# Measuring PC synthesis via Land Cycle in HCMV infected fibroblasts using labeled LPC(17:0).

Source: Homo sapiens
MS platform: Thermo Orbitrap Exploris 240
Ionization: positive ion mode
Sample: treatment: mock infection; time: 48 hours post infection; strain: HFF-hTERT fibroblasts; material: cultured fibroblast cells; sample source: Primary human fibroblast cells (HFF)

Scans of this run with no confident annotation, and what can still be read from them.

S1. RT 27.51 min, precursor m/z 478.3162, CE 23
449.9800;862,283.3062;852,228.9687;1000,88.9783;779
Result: Ion formula probably C27H44NO6+. A better scan would help confirm this. Much of the strong signal is not assigned to this ion. The spectrum may be mixed.

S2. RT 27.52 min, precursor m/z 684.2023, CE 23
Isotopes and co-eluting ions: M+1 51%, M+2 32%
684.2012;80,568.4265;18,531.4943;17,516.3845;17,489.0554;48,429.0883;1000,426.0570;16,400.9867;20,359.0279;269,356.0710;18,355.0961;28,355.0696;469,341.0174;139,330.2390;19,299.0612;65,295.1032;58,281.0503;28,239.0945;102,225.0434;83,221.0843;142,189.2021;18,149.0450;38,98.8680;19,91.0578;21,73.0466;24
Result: Reads as siloxane background ion.

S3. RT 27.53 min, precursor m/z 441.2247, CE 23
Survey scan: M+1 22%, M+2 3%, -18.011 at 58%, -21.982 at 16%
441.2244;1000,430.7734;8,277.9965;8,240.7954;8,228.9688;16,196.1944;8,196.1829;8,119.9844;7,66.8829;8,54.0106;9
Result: Ion formula probably C24H34NaO6+. Another ion of the same compound would help confirm this.

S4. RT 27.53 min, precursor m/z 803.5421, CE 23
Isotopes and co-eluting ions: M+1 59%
413.2661;1000 "C24H38NaO4+",346.3873;134,296.6934;136,228.9677;171,215.9636;113,202.1694;116,135.9654;128
Result: Ion formula probably C48H76NaO8+.

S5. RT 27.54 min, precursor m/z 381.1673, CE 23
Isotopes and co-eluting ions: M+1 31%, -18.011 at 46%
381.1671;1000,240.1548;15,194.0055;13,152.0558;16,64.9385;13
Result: Ion formula probably C21H26NaO5+. Another ion of the same compound would help confirm this.

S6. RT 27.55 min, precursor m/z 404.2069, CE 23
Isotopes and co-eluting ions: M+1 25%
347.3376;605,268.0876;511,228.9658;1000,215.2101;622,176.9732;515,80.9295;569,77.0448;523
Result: Ion formula probably C22H30NO6+. A better scan would help confirm this. Much of the strong signal is not assigned to this ion.

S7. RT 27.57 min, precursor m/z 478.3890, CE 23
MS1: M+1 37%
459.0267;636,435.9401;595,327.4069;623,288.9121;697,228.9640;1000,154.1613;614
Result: Ion formula probably C29H52NO4+. Much of the strong signal is not assigned to this ion.

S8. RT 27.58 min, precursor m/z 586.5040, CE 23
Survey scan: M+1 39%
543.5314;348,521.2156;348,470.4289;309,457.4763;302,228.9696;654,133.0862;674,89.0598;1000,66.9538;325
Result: Ion formula probably C34H68NO6+.

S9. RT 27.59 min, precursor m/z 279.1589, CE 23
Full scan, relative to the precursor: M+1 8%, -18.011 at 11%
240.0441;198,167.0345;236 "C8H7O4+",149.0232;1000 "C8H5O3+",58.9418;214,51.0412;215
Result: Likely formula C16H22O4 ([M+H]+, ion C16H23O4+).
Structure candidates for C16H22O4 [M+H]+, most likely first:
  Diisobutyl phthalate, CC(C)COC(=O)c1ccccc1C(=O)OCC(C)C (0.30)
  Dibutyl phthalate, CCCCOC(=O)c1ccccc1C(=O)OCCCC (0.05)
  Octyl hydrogen phthalate, CCCCCCCCOC(=O)c1ccccc1C(=O)O (0.04)
  MEHP, CCCCC(CC)COC(=O)c1ccccc1C(=O)O (0.03)
  not listed (0.58)

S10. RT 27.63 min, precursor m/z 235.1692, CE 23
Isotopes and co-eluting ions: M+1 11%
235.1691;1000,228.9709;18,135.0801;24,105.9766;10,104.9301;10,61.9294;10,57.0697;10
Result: Ion formula probably C15H23O2+.

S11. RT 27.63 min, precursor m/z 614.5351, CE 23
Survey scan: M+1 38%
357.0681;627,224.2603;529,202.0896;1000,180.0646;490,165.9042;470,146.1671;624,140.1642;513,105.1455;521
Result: Ion formula probably C36H72NO6+. A better scan would help confirm this. Much of the strong signal is not assigned to this ion.

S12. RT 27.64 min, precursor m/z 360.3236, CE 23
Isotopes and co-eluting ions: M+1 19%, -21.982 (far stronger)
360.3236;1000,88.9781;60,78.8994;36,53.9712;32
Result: The ion is C22H43NNaO+. Another ion of the same compound would help confirm this.

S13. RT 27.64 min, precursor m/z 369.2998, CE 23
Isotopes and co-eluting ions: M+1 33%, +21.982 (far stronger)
369.2999;1000 "precursor",327.0763;20,228.9722;21,228.9595;14,206.1998;14,196.9540;13,127.1118;250 "C8H15O+",109.1013;35 "C8H13+",99.0805;22 "C6H11O+",81.0699;69 "C6H9+",71.0856;15 "C5H11+",59.0492;15 "C3H7O+",57.0699;134 "C4H9+"
Result: Ion formula probably C22H41O4+.

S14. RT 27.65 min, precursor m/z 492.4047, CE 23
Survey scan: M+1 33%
489.9441;728,209.1163;1000 "C12H17O3+",112.0490;637,99.0810;616 "C6H11O+"
Result: Ion formula probably C30H54NO4+.
Structure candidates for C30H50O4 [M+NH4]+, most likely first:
  CCCCCCCCCCCCc1cccc(OC(=O)CCC(C)C)c1OC(=O)CCC(C)C (0.10)
  not listed (0.90)

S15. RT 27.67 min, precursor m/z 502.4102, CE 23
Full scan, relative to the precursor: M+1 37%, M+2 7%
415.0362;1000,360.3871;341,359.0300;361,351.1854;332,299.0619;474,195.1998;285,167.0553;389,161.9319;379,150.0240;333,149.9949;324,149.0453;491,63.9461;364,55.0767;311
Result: Reads as siloxane background ion. A better scan would help confirm this.

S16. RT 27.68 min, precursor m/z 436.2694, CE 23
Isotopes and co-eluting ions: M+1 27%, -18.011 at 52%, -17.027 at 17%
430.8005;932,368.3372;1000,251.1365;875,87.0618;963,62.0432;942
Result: Ion formula probably C24H38NO6+. A better scan would help confirm this. Much of the strong signal is not assigned to this ion.

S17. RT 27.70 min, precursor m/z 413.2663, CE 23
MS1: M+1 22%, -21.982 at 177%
413.2659;1000 "precursor",301.1410;95 "C16H22NaO4+",228.9639;7,188.1357;6,171.0047;9,74.9164;6
Result: [M+Na]+ of C24H38O4; a weak lead is Diisooctyl phthalate, CC(C)CCCCCOC(=O)c1ccccc1C(=O)OCCCCCC(C)C or something close to it. Likely class: Benzene and substituted derivatives.
Structure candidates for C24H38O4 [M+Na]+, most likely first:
  Dioctyl Phthalate, CCCCCCCCOC(=O)c1ccccc1C(=O)OCCCCCCCC (0.30)
  Diisooctyl phthalate, CC(C)CCCCCOC(=O)c1ccccc1C(=O)OCCCCCC(C)C (0.11)
  CCCCCCC(C)OC(=O)c1ccccc1C(=O)OC(C)CCCCCC (0.03)
  not listed (0.56)

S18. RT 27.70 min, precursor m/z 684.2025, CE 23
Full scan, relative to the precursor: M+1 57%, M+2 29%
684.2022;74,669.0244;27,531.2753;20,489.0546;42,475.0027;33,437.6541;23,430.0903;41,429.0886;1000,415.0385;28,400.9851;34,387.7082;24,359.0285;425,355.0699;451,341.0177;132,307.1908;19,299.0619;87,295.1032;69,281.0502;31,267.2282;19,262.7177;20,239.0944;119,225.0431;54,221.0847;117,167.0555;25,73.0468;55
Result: Reads as siloxane background ion.

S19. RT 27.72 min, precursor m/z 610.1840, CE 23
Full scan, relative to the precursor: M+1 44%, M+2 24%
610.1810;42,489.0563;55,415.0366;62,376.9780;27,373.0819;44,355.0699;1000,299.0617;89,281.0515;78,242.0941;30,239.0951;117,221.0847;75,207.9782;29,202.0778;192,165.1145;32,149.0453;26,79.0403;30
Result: Reads as siloxane background ion.
